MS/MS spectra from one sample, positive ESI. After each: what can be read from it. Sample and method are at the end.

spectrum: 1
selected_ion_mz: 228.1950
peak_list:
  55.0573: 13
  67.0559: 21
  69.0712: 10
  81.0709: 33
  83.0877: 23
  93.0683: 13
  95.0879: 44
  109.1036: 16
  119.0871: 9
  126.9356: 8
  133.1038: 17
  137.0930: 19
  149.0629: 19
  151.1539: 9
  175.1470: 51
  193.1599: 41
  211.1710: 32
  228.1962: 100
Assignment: Ion formula C13H26NO2+; adduct and structure open. A better scan would help confirm this. RT = 204 s

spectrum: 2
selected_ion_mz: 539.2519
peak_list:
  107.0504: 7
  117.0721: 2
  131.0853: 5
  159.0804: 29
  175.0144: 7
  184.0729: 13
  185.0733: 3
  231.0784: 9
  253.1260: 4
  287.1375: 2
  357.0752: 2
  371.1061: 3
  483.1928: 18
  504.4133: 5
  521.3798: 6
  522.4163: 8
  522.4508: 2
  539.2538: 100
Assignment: Precursor loses C4H8 to 483.1928. Low-mass fragments fit 107.0504 C7H7O+. RT = 183 s

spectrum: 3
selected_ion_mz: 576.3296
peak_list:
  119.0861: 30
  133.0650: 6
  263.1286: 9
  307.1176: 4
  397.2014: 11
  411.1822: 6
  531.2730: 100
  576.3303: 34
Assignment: Ranked ion formulas (unconfirmed): C28H51NO9P+ (100% of fragment height); C35H46NO6+ (100% of fragment height). Precursor loses C2H7N to 531.2730. Low-mass fragments fit 119.0861 C9H11+. RT = 187 s

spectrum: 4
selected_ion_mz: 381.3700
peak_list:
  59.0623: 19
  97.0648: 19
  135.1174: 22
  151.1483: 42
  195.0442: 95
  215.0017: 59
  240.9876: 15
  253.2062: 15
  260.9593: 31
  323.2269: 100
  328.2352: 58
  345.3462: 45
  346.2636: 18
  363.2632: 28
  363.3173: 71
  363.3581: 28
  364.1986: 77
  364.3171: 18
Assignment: Best ion formula, uncertain: C25H49O2+. A better scan would help confirm this. RT = 201 s

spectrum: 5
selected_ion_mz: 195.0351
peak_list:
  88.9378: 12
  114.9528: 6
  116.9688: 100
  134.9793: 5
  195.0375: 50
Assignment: Likely inorganic or metal-containing ion. Confidence 0.80. RT = 207 s

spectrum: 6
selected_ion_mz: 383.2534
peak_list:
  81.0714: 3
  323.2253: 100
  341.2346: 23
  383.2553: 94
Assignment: Best ion formula, uncertain: C20H40KO4+. This ion alone may not settle the call. RT = 194 s

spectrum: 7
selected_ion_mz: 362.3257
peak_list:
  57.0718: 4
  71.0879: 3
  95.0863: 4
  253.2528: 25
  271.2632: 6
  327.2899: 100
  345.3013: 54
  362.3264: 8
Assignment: Likely the lipid MG 17:0 (C20H40O4, [M+NH4]+). Confidence 0.83. RT = 194 s.
Peaks:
  95.0863 = C7H11+
  253.2528 = C17H33O+
  271.2632 = C17H35O2+ (C3H9NO2 lost)
  327.2899 = C20H39O3+ (H2O + NH3 lost)
  345.3013 = C20H41O4+ (NH3 lost)
  362.3264 = C20H44NO4+ precursor

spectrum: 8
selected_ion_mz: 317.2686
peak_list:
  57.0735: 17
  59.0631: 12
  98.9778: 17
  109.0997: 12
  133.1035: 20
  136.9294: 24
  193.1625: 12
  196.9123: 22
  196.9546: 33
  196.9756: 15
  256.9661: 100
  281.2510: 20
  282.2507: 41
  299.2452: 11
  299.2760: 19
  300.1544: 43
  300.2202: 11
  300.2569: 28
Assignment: Best ion formula, uncertain: C18H37O4+. A better scan would help confirm this. Much of the strong signal is not assigned to this ion. RT = 179 s

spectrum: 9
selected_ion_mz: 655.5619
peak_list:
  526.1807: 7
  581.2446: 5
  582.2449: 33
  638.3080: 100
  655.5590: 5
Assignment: Ion formula C38H75N2O6+; adduct and structure open. This ion alone may not settle the call. Much of the strong signal is not assigned to this ion. RT = 175 s

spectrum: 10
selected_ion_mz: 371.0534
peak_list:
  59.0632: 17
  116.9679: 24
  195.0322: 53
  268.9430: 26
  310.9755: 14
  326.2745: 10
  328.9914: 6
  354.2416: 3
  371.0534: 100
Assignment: Likely metal adduct ion. A better scan would help confirm this. Confidence 0.74. RT = 204 s

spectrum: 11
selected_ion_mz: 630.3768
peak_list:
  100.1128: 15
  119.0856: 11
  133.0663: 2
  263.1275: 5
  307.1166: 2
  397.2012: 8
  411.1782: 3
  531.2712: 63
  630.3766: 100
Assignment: Ranked ion formulas (unconfirmed): C32H57NO9P+ (90% of fragment height). Low-mass fragments fit 119.0856 C9H11+, 100.1128 C6H14N+. RT = 173 s

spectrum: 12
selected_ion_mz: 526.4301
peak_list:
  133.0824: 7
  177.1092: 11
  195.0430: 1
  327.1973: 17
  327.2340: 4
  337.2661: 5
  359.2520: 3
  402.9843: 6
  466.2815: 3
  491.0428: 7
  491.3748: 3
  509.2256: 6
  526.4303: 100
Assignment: Ion formula C27H60NO8+; adduct and structure open. A better scan would help confirm this. RT = 210 s

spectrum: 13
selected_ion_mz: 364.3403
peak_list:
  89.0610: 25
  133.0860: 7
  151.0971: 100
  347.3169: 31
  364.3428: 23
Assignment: Likely 2-[2-(2-tetradecoxyethoxy)ethoxy]ethanol, CCCCCCCCCCCCCCOCCOCCOCCO or a close isomer (C20H42O4, [M+NH4]+). Confidence 0.72. RT = 169 s.
Chance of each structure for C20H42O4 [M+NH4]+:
  2-[2-(2-tetradecoxyethoxy)ethoxy]ethanol, CCCCCCCCCCCCCCOCCOCCOCCO, p=0.72
  other, p=0.28
Peaks:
  151.0971 = C6H15O4+
  347.3169 = C20H43O4+ (NH3 lost)
  364.3428 = C20H46NO4+ precursor

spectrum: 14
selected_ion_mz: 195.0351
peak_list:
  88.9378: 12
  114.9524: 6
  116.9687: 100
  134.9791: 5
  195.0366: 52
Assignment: Likely inorganic or metal-containing ion. Confidence 0.80. RT = 179 s

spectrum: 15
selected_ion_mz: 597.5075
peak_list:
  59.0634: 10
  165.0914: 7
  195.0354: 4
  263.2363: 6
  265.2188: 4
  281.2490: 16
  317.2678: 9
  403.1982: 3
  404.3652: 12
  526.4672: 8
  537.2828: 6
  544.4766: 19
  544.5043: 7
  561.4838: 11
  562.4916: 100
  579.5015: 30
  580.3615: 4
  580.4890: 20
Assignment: Best ion formula, uncertain: C36H69O6+. This ion alone may not settle the call. RT = 188 s

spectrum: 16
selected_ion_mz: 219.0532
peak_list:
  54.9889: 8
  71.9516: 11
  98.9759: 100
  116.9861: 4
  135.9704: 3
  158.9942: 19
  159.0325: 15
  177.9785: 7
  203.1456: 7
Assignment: Likely metal adduct ion. Confidence 0.60. RT = 209 s

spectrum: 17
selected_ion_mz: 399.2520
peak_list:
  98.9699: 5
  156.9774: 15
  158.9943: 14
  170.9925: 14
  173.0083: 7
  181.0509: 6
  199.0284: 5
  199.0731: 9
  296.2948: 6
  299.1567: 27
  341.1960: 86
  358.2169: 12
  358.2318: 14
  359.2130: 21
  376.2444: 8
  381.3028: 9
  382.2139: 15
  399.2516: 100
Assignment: Best ion formula, uncertain: C18H40O7P+. A better scan would help confirm this. RT = 197 s

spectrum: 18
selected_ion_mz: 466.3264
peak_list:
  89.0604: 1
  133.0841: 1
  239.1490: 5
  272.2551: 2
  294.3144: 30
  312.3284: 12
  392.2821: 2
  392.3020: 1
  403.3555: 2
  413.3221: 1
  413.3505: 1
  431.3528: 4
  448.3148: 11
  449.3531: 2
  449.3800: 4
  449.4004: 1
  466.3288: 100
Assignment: Likely formula C23H48NO6P ([M+H]+, ion C23H49NO6P+). Class: Glycerophospholipids. A better scan would help confirm this. Confidence 0.85. RT = 182 s.
Peaks:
  294.3144 = C20H40N+
  312.3284 = C20H42NO+
  466.3288 = C23H49NO6P+ precursor

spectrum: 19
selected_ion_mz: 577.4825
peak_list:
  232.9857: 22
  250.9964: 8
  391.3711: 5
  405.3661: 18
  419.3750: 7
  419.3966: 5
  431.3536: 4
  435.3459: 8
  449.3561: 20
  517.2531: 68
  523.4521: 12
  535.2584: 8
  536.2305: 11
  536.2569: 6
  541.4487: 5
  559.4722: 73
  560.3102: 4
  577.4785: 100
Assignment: Precursor loses H2O to 559.4722, 3 H2O to 523.4521. RT = 197 s

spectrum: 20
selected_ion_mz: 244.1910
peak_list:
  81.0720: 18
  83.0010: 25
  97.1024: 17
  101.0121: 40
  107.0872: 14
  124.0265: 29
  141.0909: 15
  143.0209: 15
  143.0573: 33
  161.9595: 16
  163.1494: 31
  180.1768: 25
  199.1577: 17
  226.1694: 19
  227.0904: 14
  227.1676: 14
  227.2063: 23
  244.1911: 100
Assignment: Best ion formula, uncertain: C13H26NO3+. RT = 189 s

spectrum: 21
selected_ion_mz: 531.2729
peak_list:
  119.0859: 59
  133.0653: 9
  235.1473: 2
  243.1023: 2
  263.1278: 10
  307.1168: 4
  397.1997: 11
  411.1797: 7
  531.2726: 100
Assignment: Best ion formula, uncertain: C33H39O6+. This ion alone may not settle the call. Confidence 0.57. RT = 174 s.
Peaks:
  119.0859 = C9H11+
  133.0653 = C9H9O+
  263.1278 = C15H19O4+
  307.1168 = C16H19O6+
  397.1997 = C24H29O5+
  411.1797 = C24H27O6+
  531.2726 = C33H39O6+ precursor

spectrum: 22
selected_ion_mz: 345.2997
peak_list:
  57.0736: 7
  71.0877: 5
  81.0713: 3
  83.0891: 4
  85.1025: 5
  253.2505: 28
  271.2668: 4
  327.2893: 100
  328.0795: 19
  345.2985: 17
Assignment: Likely formula C20H40O4 ([M+H]+, ion C20H41O4+). Class: Glycerolipids. A better scan would help confirm this. Confidence 0.85. RT = 194 s.
Peaks:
  85.1025 = C6H13+
  327.2893 = C20H39O3+ (H2O lost)
  345.2985 = C20H41O4+ precursor

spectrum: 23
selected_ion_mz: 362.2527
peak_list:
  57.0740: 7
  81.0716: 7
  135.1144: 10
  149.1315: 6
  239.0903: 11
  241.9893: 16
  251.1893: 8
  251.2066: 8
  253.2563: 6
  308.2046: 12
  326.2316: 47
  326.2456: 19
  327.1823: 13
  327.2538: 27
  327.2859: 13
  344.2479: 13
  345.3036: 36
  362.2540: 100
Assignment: Ion formula C18H36NO6+; adduct and structure open. A better scan would help confirm this. RT = 184 s

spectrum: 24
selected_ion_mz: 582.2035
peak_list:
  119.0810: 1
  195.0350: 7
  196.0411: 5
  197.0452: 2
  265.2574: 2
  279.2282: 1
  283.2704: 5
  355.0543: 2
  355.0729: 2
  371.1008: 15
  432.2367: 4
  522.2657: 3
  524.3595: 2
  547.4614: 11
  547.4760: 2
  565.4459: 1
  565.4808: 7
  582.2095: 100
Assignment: Likely siloxane background ion. A better scan would help confirm this. Confidence 0.90. RT = 188 s

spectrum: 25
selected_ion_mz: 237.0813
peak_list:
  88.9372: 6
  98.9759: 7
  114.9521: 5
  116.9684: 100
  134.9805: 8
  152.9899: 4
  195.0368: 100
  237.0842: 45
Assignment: Likely calcium adduct ion: CaC8H21O3S+. Confidence 0.93. RT = 186 s

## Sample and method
Run type: pooled QC
Method: positive mode
Project: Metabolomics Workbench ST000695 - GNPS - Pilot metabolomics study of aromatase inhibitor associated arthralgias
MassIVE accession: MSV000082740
